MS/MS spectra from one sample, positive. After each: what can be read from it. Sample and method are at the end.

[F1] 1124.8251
[83.0860,46] [C6H11+] [85.1017,146] [C6H13+] [87.0445,219] [C4H7O2+] [89.0602,1000] [C4H9O2+] [97.1016,74] [C7H13+] [117.0912,121] [C6H13O2+] [131.0703,45] [C6H11O3+] [133.0859,487] [C6H13O3+] [177.1120,132] [C8H17O4+]
Annotation?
Tentatively CCCCCCCCCCCCCCCCCCOCCOCCOCCOCCOCCOCCOCCOCCOCCOCCOCCOCCOCCOCCOCCOCCOCCOCCOCCO or a related isomer (C56H114O20, [M+NH4]+). Estimated probability 0.51. Eluted at 481 s.
Chance of each structure for C56H114O20 [M+NH4]+: 0.41 CCCCCCCCCCCCCCCCCCOCCOCCOCCOCCOCCOCCOCCOCCOCCOCCOCCOCCOCCOCCOCCOCCOCCOCCOCCO; 0.59 none of these

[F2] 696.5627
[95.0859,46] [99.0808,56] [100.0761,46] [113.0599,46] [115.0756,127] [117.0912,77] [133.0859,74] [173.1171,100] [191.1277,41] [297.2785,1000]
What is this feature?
Formula candidates: C37H78NO10+ 0.70. Top candidate: [M+NH4]+ of C37H74O10. If C37H78NO10+: fragments: 297.2785 C19H37O2+, 191.1277 C9H19O4+, 173.1171 C9H17O3+, 117.0912 C6H13O2+, 115.0756 C6H11O2+, 113.0599 C6H9O2+, 99.0808 C6H11O+, 95.0859 C7H11+. Eluted at 490 s.

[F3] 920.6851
[83.0861,40] [C6H11+] [85.1017,160] [C6H13+] [87.0446,195] [C4H7O2+] [89.0602,1000] [C4H9O2+] [97.1016,60] [C7H13+] [117.0912,115] [C6H13O2+] [131.0704,49] [C6H11O3+] [133.0859,496] [C6H13O3+] [177.1119,144] [C8H17O4+] [283.2638,47] [C18H35O2+]
Annotation?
Tentatively CCCCCCCCCCCCCCCCOCCOCCOCCOCCOCCOCCOCCOCCOCCOCCOCCOCCOCCOCCOCCO or a related isomer (C46H94O16, [M+NH4]+). Estimated probability 0.51. Eluted at 457 s.
Chance of each structure for C46H94O16 [M+NH4]+: 0.37 CCCCCCCCCCCCCCCCOCCOCCOCCOCCOCCOCCOCCOCCOCCOCCOCCOCCOCCOCCOCCO; 0.63 none of these

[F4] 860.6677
[83.0860,44] [C6H11+] [85.1017,169] [C6H13+] [87.0445,135] [C4H7O2+] [89.0602,1000] [C4H9O2+] [97.1015,78] [C7H13+] [111.1170,42] [C8H15+] [117.0911,102] [C6H13O2+] [131.0702,40] [C6H11O3+] [133.0858,526] [C6H13O3+] [177.1120,164] [C8H17O4+] [441.2973,240] [442.3005,236] [C20H44NO9+] [860.6646,42] [C44H94NO14+ (precursor)]
Best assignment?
Ion formula probably C44H94NO14+. Estimated probability 0.80. Eluted at 489 s.

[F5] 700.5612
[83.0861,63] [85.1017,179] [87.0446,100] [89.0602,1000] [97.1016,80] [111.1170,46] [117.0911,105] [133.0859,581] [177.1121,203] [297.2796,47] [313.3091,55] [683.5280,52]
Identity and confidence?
Fragments with one fitting formula: 133.0859 C6H13O3+, 117.0911 C6H13O2+, 97.1016 C7H13+, 89.0602 C4H9O2+, 87.0446 C4H7O2+, 85.1017 C6H13+, 83.0861 C6H11+. Eluted at 463 s.

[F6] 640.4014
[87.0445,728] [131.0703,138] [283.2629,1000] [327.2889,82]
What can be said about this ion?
Fragments with one fitting formula: 131.0703 C6H11O3+, 87.0445 C4H7O2+. Eluted at 459 s.

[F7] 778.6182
[101.0600,259] [C5H9O2+] [111.0443,450] [C6H7O2+] [129.0546,883] [C6H9O3+] [147.0650,720] [C6H11O4+] [149.0231,1000] [C8H5O3+] [167.0337,173] [C8H7O4+] [241.1793,94] [C14H25O3+] [259.1900,194] [C14H27O4+] [279.1588,46] [C16H23O4+] [371.3152,151] [C22H43O4+]
Best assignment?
Ion formula probably C46H84NO8+. Estimated probability 0.53. Eluted at 470 s.

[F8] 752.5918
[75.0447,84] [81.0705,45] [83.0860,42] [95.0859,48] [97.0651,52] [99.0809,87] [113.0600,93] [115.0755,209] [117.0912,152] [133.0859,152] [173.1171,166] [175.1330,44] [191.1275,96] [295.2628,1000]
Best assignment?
Fragments with one fitting formula: 133.0859 C6H13O3+, 117.0912 C6H13O2+, 115.0755 C6H11O2+, 113.0600 C6H9O2+, 99.0809 C6H11O+, 97.0651 C6H9O+, 75.0447 C3H7O2+. Formula candidates: C44H83NO6P+ 0.26. Eluted at 478 s.

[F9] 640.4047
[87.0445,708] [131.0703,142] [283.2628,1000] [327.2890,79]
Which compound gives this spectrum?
Formula candidates: C34H58NO10+ 0.77. If C34H58NO10+: assigned ions: 327.2890 C20H39O3+, 283.2628 C18H35O2+, 131.0703 C6H11O3+, 87.0445 C4H7O2+. Eluted at 460 s.

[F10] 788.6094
[83.0861,45] [C6H11+] [85.1017,180] [C6H13+] [86.0604,44] [87.0446,165] [C4H7O2+] [89.0602,1000] [C4H9O2+] [97.1016,81] [C7H13+] [100.0761,156] [111.1171,43] [C8H15+] [117.0912,141] [C6H13O2+] [133.0859,592] [C6H13O3+] [177.1120,180] [C8H17O4+] [313.3093,57] [C20H41O2+] [788.6093,55] [C40H86NO13+ (precursor)]
Which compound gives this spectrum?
Tentatively CCCCCCCCCCCCCCCCOCCOCCOCCOCCOCCOCCOCCOCCOCCOCCOCCOCCO or a related isomer (C40H82O13, [M+NH4]+). Estimated probability 0.52. Eluted at 461 s.
Chance of each structure for C40H82O13 [M+NH4]+: 0.38 CCCCCCCCCCCCCCCCOCCOCCOCCOCCOCCOCCOCCOCCOCCOCCOCCOCCO; 0.05 CCCCCCCCC(CCCCCC)COCCOCCOCCOCCOCCOCCOCCOCCOCCOCCOCCOCCO; 0.04 CCCCCCCCCCCCC(CC)COCCOCCOCCOCCOCCOCCOCCOCCOCCOCCOCCOCCO; 0.53 none of these

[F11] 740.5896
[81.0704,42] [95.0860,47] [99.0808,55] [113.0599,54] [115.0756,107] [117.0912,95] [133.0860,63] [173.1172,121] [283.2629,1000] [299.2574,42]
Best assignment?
Fragments with one fitting formula: 133.0860 C6H13O3+, 117.0912 C6H13O2+, 115.0756 C6H11O2+, 113.0599 C6H9O2+, 99.0808 C6H11O+. Eluted at 478 s.

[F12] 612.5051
[83.0860,48] [C6H11+] [85.1017,173] [C6H13+] [87.0445,52] [C4H7O2+] [89.0602,1000] [97.1015,73] [C7H13+] [117.0911,56] [C6H13O2+] [133.0859,507] [149.0232,332] [C8H5O3+] [177.1120,168] [297.2784,681] [C19H37O2+] [313.3098,58] [C20H41O2+] [341.3045,50] [371.2269,46] [C16H35O9+] [595.4774,92] [C32H67O9+]
Annotation?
Tentatively CCCCCCCCCCCCCCCCOCCOCCOCCOCCOCCOCCOCCOCCO or a related isomer (C32H66O9, [M+NH4]+). Likely class: Organooxygen compounds. Estimated probability 0.51. Eluted at 460 s.
Chance of each structure for C32H66O9 [M+NH4]+: 0.51 CCCCCCCCCCCCCCCCOCCOCCOCCOCCOCCOCCOCCOCCO; 0.49 none of these

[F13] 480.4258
[83.0860,40] [C6H11+] [85.1017,174] [C6H13+] [89.0602,1000] [97.1015,61] [C7H13+] [133.0859,562] [151.0964,43] [C6H15O4+] [177.1119,115] [239.1486,195] [C10H23O6+] [313.3098,43] [463.3989,272] [C26H55O6+]
What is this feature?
Tentatively 2-[2-[2-[2-(2-hexadecoxyethoxy)ethoxy]ethoxy]ethoxy]ethanol, CCCCCCCCCCCCCCCCOCCOCCOCCOCCOCCO or a related isomer (C26H54O6, [M+NH4]+). Likely class: Organooxygen compounds. Estimated probability 0.69. Eluted at 462 s.
Chance of each structure for C26H54O6 [M+NH4]+: 0.69 2-[2-[2-[2-(2-hexadecoxyethoxy)ethoxy]ethoxy]ethoxy]ethanol, CCCCCCCCCCCCCCCCOCCOCCOCCOCCOCCO; 0.31 none of these

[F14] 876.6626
[83.0861,59] [C6H11+] [85.1017,159] [C6H13+] [87.0445,645] [C4H7O2+] [89.0602,1000] [C4H9O2+] [97.1015,81] [C7H13+] [111.1171,41] [C8H15+] [117.0912,103] [C6H13O2+] [131.0702,120] [C6H11O3+] [133.0859,526] [C6H13O3+] [177.1120,158] [C8H17O4+] [283.2628,771] [C18H35O2+] [297.2787,60] [C19H37O2+] [323.1122,80] [C16H19O7+] [327.2893,54] [C20H39O3+] [519.3309,61]
What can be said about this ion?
Tentatively CCCCCCCCCCCCCCCCOCCOCCOCCOCCOCCOCCOCCOCCOCCOCCOCCOCCOCCOCCO or a related isomer (C44H90O15, [M+NH4]+). Estimated probability 0.51. Eluted at 457 s.
Chance of each structure for C44H90O15 [M+NH4]+: 0.43 CCCCCCCCCCCCCCCCOCCOCCOCCOCCOCCOCCOCCOCCOCCOCCOCCOCCOCCOCCO; 0.57 none of these

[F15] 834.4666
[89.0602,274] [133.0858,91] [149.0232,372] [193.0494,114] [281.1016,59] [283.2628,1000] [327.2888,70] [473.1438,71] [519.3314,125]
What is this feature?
Fragments with one fitting formula: 133.0858 C6H13O3+, 89.0602 C4H9O2+. Eluted at 455 s.

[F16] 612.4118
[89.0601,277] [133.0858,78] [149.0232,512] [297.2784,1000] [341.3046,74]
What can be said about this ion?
Fragments with one fitting formula: 133.0858 C6H13O3+, 89.0601 C4H9O2+. Eluted at 458 s.

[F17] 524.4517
[83.0861,50] [C6H11+] [85.1017,195] [C6H13+] [89.0602,1000] [97.1015,61] [C7H13+] [100.0760,46] [111.1173,49] [C8H15+] [133.0859,542] [163.0389,168] [177.1120,161] [283.1749,166] [C12H27O7+] [283.2624,84] [C18H35O2+] [313.3089,57] [507.4251,183] [C28H59O7+]
What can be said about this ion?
Tentatively CCCCCCCCCCCCCCCCOCCOCCOCCOCCOCCOCCO or a related isomer (C28H58O7, [M+NH4]+). Estimated probability 0.56. Eluted at 468 s.
Chance of each structure for C28H58O7 [M+NH4]+: 0.56 CCCCCCCCCCCCCCCCOCCOCCOCCOCCOCCOCCO; 0.44 none of these

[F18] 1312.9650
[81.0704,85] [C6H9+] [83.0860,41] [C6H11+] [87.0446,191] [C4H7O2+] [97.0651,106] [C6H9O+] [99.0808,283] [C6H11O+] [101.0964,110] [C6H13O+] [115.0756,426] [C6H11O2+] [117.0912,1000] [C6H13O2+] [157.1223,144] [C9H17O2+] [159.1376,64] [C9H19O2+] [175.1328,382] [C9H19O3+] [215.1639,48] [C12H23O3+] [233.1745,120] [C12H25O4+]
What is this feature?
[M+NH4]+ of C66H134O23; best candidate, uncertain: CC(O)COC(C)COC(C)COC(C)COC(C)COC(C)COC(C)COC(C)COC(C)COC(C)COC(C)COC(C)COC(C)COC(C)COC(C)COC(C)COC(C)COC(C)COC(C)COC(C)COC(C)COC(C)CO. Estimated probability 0.64. Eluted at 457 s.
Chance of each structure for C66H134O23 [M+NH4]+: 0.64 CC(O)COC(C)COC(C)COC(C)COC(C)COC(C)COC(C)COC(C)COC(C)COC(C)COC(C)COC(C)COC(C)COC(C)COC(C)COC(C)COC(C)COC(C)COC(C)COC(C)COC(C)COC(C)CO; 0.36 none of these

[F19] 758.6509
[101.0600,257] [C5H9O2+] [111.0443,530] [C6H7O2+] [129.0546,1000] [C6H9O3+] [147.0650,618] [C6H11O4+] [241.1794,109] [C14H25O3+ from *C(=O)CCCCC(=O)OCC(CC)CCCC] [259.1901,201] [C14H27O4+ from *OC(=O)CCCCC(=O)OCC(CC)CCCC] [371.3151,185] [C22H43O4+]
Identity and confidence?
[2M+NH4]+ of C22H42O4, probably Di(2-ethylhexyl) adipate, CCCCC(CC)COC(=O)CCCCC(=O)OCC(CC)CCCC. Likely class: Fatty Acyls. This ion alone may not settle the call. Estimated probability 0.81. Eluted at 469 s.

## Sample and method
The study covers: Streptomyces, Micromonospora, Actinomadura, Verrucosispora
Instrument: Q Exactive
Time: 7 days
Method: Q Exactive, C18, positive mode
Extract: ethyl acetate
Material: bacterial culture crude extract
Medium: medium A1
Strain: PTE-006
Project: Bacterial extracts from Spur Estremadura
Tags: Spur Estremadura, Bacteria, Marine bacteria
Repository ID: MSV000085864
